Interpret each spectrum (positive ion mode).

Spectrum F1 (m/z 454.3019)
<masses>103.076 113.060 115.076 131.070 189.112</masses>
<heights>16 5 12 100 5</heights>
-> Tentative composition C21H44NO9+. Observed at 7.4 min.
Fragment ions: 103.076 = C5H11O2+; 113.060 = C6H9O2+; 115.076 = C6H11O2+; 131.070 = C6H11O3+; 189.112 = C9H17O4+

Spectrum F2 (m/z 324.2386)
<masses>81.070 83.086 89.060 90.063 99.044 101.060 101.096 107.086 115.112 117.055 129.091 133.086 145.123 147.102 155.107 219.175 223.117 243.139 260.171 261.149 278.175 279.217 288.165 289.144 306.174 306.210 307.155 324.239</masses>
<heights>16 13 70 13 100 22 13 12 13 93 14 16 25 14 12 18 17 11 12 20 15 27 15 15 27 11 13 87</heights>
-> Tentatively ethyl 3-[2-[2-(2-butoxyethoxy)ethoxy]ethoxy]propanoate, CCCCOCCOCCOCCOCCC(=O)OCC or a related isomer (C15H30O6, [M+NH4]+). Observed at 7.1 min.
Fragment ions: 81.070 = C6H9+; 83.086 = C6H11+; 89.060 = C4H9O2+; 99.044 = C5H7O2+; 101.060 = C5H9O2+; 101.096 = C6H13O+; 107.086 = C8H11+; 115.112 = C7H15O+; 117.055 = C5H9O3+; 129.091 = C7H13O2+; 145.123 = C8H17O2+; 147.102 = C7H15O3+; 155.107 = C9H15O2+; 223.117 = C9H19O6+; 279.217 = C14H31O5+ (CH3NO lost); 324.239 = precursor
Possible structures for C15H30O6 [M+NH4]+ (probability): ethyl 3-[2-[2-(2-butoxyethoxy)ethoxy]ethoxy]propanoate, CCCCOCCOCCOCCOCCC(=O)OCC: 0.37; CCCCOC(=O)CCOCCOCCOCCOCC (in silico): 0.03; none of these: 0.60

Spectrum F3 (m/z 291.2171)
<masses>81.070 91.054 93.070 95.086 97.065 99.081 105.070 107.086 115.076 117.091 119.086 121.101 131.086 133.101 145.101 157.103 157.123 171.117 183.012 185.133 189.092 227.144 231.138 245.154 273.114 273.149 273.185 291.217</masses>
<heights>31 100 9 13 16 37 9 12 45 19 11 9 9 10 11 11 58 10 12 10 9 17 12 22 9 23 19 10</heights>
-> Tentative composition C15H31O5+. Observed at 7.3 min.
Fragment ions: 81.070 = C6H9+; 91.054 = C7H7+; 93.070 = C7H9+; 95.086 = C7H11+; 97.065 = C6H9O+; 99.081 = C6H11O+; 105.070 = C8H9+; 107.086 = C8H11+; 115.076 = C6H11O2+; 117.091 = C6H13O2+; 119.086 = C9H11+; 121.101 = C9H13+; 131.086 = C10H11+; 145.101 = C11H13+; 157.123 = C9H17O2+; 291.217 = precursor

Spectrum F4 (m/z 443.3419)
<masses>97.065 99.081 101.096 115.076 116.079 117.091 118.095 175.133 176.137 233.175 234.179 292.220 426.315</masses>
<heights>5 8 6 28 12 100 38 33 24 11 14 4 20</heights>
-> Precursor loses NH3 to 426.315. Fragments with one fitting formula: 117.091 C6H13O2+, 115.076 C6H11O2+, 101.096 C6H13O+, 99.081 C6H11O+, 97.065 C6H9O+. No confident formula. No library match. Observed at 7.2 min.

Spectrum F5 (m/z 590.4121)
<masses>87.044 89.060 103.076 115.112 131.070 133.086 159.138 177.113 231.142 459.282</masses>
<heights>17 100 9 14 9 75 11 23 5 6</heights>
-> Ion C27H60NO12+, likely [M+NH4]+ of C27H56O12; structure open. Class: Organooxygen compounds. Observed at 7.3 min.
Fragment ions: 87.044 = C4H7O2+; 89.060 = C4H9O2+; 103.076 = C5H11O2+; 115.112 = C7H15O+; 131.070 = C6H11O3+; 159.138 = C9H19O2+; 177.113 = C8H17O4+
Possible structures for C27H56O12 [M+NH4]+ (probability): CC(CO)OCC(C)OCC(C)OCC(C)OCC(C)OCCOCCOCCOCCOCCOCCO (in silico): 0.13; CCC(C)COCCOCCOCCOCCOCCOCCOCCOCCOCCOCCOCCO: 0.07; CCCCCOCCOCCOCCOCCOCCOCCOCCOCCOCCOCCOCCO: 0.03; none of these: 0.77

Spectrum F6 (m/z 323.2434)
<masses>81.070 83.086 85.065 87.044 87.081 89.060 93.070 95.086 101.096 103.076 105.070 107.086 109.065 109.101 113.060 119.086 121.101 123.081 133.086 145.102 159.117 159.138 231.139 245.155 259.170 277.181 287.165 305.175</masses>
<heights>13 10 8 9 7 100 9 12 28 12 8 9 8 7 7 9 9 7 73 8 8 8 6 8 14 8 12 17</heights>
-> Tentative composition C16H35O6+. Observed at 7.2 min.
Fragment ions: 81.070 = C6H9+; 83.086 = C6H11+; 85.065 = C5H9O+; 87.044 = C4H7O2+; 87.081 = C5H11O+; 89.060 = C4H9O2+; 93.070 = C7H9+; 95.086 = C7H11+; 101.096 = C6H13O+; 103.076 = C5H11O2+; 105.070 = C8H9+; 107.086 = C8H11+; 109.065 = C7H9O+; 109.101 = C8H13+; 113.060 = C6H9O2+; 119.086 = C9H11+; 121.101 = C9H13+; 123.081 = C8H11O+; 145.102 = C11H13+; 159.117 = C12H15+; 159.138 = C9H19O2+

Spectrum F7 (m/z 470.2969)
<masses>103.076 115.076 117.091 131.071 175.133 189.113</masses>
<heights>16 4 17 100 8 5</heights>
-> Ion C21H44NO10+, likely [M+NH4]+ of C21H40O10; structure open. Observed at 7.2 min.
Fragment ions: 103.076 = C5H11O2+; 115.076 = C6H11O2+; 117.091 = C6H13O2+; 131.071 = C6H11O3+; 175.133 = C9H19O3+; 189.113 = C9H17O4+

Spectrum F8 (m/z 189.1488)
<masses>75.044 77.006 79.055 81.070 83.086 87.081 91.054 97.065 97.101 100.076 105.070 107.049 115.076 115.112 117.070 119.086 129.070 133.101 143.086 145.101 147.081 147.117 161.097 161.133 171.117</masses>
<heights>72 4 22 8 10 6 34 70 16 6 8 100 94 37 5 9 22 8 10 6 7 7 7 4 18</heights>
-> Ion C10H21O3+, likely [M+H]+ of C10H20O3; structure open. Observed at 7.3 min.
Fragment ions: 75.044 = C3H7O2+; 79.055 = C6H7+; 81.070 = C6H9+; 83.086 = C6H11+; 87.081 = C5H11O+; 91.054 = C7H7+ (C3H14O3 lost); 97.065 = C6H9O+ (C4H12O2 lost); 97.101 = C7H13+ (C3H8O3 lost); 105.070 = C8H9+ (C2H12O3 lost); 115.076 = C6H11O2+ (C4H10O lost); 115.112 = C7H15O+ (C3H6O2 lost); 119.086 = C9H11+ (CH10O3 lost)

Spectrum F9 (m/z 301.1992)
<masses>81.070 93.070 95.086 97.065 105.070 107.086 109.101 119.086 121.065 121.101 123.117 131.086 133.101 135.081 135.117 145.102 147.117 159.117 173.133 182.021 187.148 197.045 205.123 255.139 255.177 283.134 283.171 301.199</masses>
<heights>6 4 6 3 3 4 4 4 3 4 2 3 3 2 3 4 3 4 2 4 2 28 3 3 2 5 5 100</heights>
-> Ion C14H30NaO5+, likely [M+Na]+ of C14H30O5; structure open. Another ion of the same compound would help confirm this. Observed at 7.2 min.
Fragment ions: 81.070 = C6H9+; 93.070 = C7H9+; 95.086 = C7H11+; 97.065 = C6H9O+; 105.070 = C8H9+; 107.086 = C8H11+; 109.101 = C8H13+; 119.086 = C9H11+; 121.065 = C8H9O+; 121.101 = C9H13+; 123.117 = C9H15+; 131.086 = C10H11+; 135.081 = C9H11O+; 135.117 = C10H15+; 145.102 = C11H13+; 147.117 = C11H15+; 159.117 = C12H15+; 173.133 = C13H17+; 301.199 = precursor

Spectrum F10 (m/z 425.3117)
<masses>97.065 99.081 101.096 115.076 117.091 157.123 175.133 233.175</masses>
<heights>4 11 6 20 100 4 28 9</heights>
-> Tentatively PPG (7), CC(O)COC(C)COC(C)COC(C)COC(C)COC(C)COC(C)CO (C21H44O8, [M+H]+). Class: Organooxygen compounds. Observed at 7.2 min.
Fragment ions: 97.065 = C6H9O+; 99.081 = C6H11O+; 101.096 = C6H13O+; 115.076 = C6H11O2+; 117.091 = C6H13O2+; 157.123 = C9H17O2+; 175.133 = C9H19O3+; 233.175 = C12H25O4+
Possible structures for C21H44O8 [M+H]+ (probability): PPG (7), CC(O)COC(C)COC(C)COC(C)COC(C)COC(C)COC(C)CO: 0.57; CC(O)COCC(C)OCC(C)OCC(C)OCC(C)OCC(C)OCC(C)O: 0.07; OCCCOCCCOCCCOCCCOCCCOCCCOCCCO: 0.06; none of these: 0.30

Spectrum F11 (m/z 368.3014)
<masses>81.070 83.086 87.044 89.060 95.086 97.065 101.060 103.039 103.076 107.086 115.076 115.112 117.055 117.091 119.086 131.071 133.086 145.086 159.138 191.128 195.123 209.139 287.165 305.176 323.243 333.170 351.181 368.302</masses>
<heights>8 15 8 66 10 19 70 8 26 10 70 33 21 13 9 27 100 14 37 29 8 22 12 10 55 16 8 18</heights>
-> Ion C18H42NO6+, likely [M+NH4]+ of C18H38O6; structure open. A better scan would help confirm this. Observed at 7.3 min.
Fragment ions: 81.070 = C6H9+; 83.086 = C6H11+; 87.044 = C4H7O2+; 89.060 = C4H9O2+; 95.086 = C7H11+; 97.065 = C6H9O+; 101.060 = C5H9O2+; 103.039 = C4H7O3+; 103.076 = C5H11O2+; 107.086 = C8H11+; 115.076 = C6H11O2+; 115.112 = C7H15O+; 117.055 = C5H9O3+; 117.091 = C6H13O2+; 119.086 = C9H11+; 131.071 = C6H11O3+; 145.086 = C7H13O3+; 159.138 = C9H19O2+; 191.128 = C9H19O4+; 195.123 = C8H19O5+; 209.139 = C9H21O5+; 323.243 = C16H35O6+ (C2H7N lost); 368.302 = precursor

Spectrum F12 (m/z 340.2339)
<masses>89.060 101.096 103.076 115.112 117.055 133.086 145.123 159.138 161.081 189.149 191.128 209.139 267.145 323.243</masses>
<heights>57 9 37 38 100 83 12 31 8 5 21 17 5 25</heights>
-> Ion C15H34NO7+, likely [M+NH4]+ of C15H30O7; structure open. Observed at 7.2 min.
Fragment ions: 89.060 = C4H9O2+; 101.096 = C6H13O+; 103.076 = C5H11O2+; 115.112 = C7H15O+; 117.055 = C5H9O3+; 145.123 = C8H17O2+; 159.138 = C9H19O2+; 161.081 = C7H13O4+; 189.149 = C10H21O3+; 191.128 = C9H19O4+; 209.139 = C9H21O5+; 267.145 = C11H23O7+ (C4H11N lost)

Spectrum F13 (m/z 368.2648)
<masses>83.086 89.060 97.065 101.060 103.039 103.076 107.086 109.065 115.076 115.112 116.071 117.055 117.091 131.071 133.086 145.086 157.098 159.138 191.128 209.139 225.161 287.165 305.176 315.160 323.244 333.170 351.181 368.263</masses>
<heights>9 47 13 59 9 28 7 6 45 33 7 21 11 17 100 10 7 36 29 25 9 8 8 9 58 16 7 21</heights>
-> Ion C17H38NO7+, likely [M+NH4]+ of C17H34O7; structure open. Observed at 7.2 min.
Fragment ions: 83.086 = C6H11+; 89.060 = C4H9O2+; 97.065 = C6H9O+; 101.060 = C5H9O2+; 103.039 = C4H7O3+; 103.076 = C5H11O2+; 107.086 = C8H11+; 109.065 = C7H9O+; 115.076 = C6H11O2+; 115.112 = C7H15O+; 117.055 = C5H9O3+; 117.091 = C6H13O2+; 131.071 = C6H11O3+; 145.086 = C7H13O3+; 159.138 = C9H19O2+; 191.128 = C9H19O4+; 209.139 = C9H21O5+; 323.244 = C16H35O6+ (CH3NO lost); 368.263 = precursor

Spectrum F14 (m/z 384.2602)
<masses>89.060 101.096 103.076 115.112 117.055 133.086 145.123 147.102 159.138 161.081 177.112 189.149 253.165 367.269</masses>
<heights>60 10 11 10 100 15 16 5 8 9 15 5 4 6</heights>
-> Likely CCCCOCCOCCOCCOCCOCCOCC(=O)OC (C17H34O8, [M+NH4]+). Observed at 7.3 min.
Fragment ions: 89.060 = C4H9O2+; 101.096 = C6H13O+ from *CCOCCCC; 103.076 = C5H11O2+; 115.112 = C7H15O+; 117.055 = C5H9O3+ from *CCOCC(=O)OC; 145.123 = C8H17O2+ from *CCOCCOCCCC; 147.102 = C7H15O3+; 159.138 = C9H19O2+; 161.081 = C7H13O4+ from *CCOCCOCC(=O)OC; 177.112 = C8H17O4+; 189.149 = C10H21O3+ from *CCOCCOCCOCCCC; 253.165 = C11H25O6+
Possible structures for C17H34O8 [M+NH4]+ (probability): CCCCOCCOCCOCCOCCOCCOCC(=O)OC: 0.73; none of these: 0.27

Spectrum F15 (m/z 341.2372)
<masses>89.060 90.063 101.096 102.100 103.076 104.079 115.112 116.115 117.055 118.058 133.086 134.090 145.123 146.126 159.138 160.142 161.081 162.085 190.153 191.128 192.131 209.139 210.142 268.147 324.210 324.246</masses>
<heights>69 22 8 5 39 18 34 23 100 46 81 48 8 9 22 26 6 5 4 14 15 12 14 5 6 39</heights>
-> Ion C15H34NO7+, likely [M+NH4]+ of C15H30O7; structure open. The selected precursor is its M+1 isotope peak. Observed at 7.2 min.

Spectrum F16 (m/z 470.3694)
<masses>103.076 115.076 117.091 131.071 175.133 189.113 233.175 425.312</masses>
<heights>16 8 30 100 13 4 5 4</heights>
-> Ion C23H52NO8+, likely [M+NH4]+ of C23H48O8; structure open. A better scan would help confirm this. Observed at 7.1 min.
Fragment ions: 103.076 = C5H11O2+; 115.076 = C6H11O2+; 117.091 = C6H13O2+; 131.071 = C6H11O3+; 175.133 = C9H19O3+; 189.113 = C9H17O4+; 233.175 = C12H25O4+; 425.312 = C21H45O8+ (C2H7N lost)
Possible structures for C23H48O8 [M+NH4]+ (probability): CCOC(C)COC(C)COC(C)COC(C)COC(C)COC(C)COC(C)CO: 0.19; CCOCC(C)OCC(C)OCC(C)OCC(C)OCC(C)OCC(C)OCC(C)O: 0.18; none of these: 0.63

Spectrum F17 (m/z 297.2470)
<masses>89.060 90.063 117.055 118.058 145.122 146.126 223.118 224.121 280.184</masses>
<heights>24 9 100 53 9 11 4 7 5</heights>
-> Ion C14H34NO5+, likely [M+NH4]+ of C14H30O5; structure open. The selected precursor is its M+1 isotope peak. Observed at 7.1 min.

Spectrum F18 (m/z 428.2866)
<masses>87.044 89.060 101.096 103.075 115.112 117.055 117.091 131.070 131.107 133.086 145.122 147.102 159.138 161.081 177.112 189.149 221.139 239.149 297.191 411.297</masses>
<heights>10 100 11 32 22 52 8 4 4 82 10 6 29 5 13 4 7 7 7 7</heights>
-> Tentative composition C19H42NO9+. Another ion of the same compound would help confirm this. Observed at 7.4 min.
Fragment ions: 87.044 = C4H7O2+; 89.060 = C4H9O2+; 101.096 = C6H13O+; 103.075 = C5H11O2+; 115.112 = C7H15O+; 117.055 = C5H9O3+; 117.091 = C6H13O2+; 131.070 = C6H11O3+; 131.107 = C7H15O2+; 145.122 = C8H17O2+; 147.102 = C7H15O3+; 159.138 = C9H19O2+; 161.081 = C7H13O4+; 177.112 = C8H17O4+; 189.149 = C10H21O3+; 221.139 = C10H21O5+; 239.149 = C10H23O6+; 297.191 = C13H29O7+

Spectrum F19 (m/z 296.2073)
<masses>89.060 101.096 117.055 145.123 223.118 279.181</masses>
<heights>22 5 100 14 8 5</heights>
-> Tentatively methyl 2-[2-[2-(2-butoxyethoxy)ethoxy]ethoxy]acetate, CCCCOCCOCCOCCOCC(=O)OC (C13H26O6, [M+NH4]+). Observed at 7.1 min.
Fragment ions: 89.060 = C4H9O2+; 101.096 = C6H13O+; 117.055 = C5H9O3+; 145.123 = C8H17O2+; 223.118 = C9H19O6+ (C4H11N lost); 279.181 = C13H27O6+ (NH3 lost)
Possible structures for C13H26O6 [M+NH4]+ (probability): methyl 2-[2-[2-(2-butoxyethoxy)ethoxy]ethoxy]acetate, CCCCOCCOCCOCCOCC(=O)OC: 0.66; none of these: 0.34

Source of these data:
Source given for the study: environmental samples
MS platform: Q Exactive
Material: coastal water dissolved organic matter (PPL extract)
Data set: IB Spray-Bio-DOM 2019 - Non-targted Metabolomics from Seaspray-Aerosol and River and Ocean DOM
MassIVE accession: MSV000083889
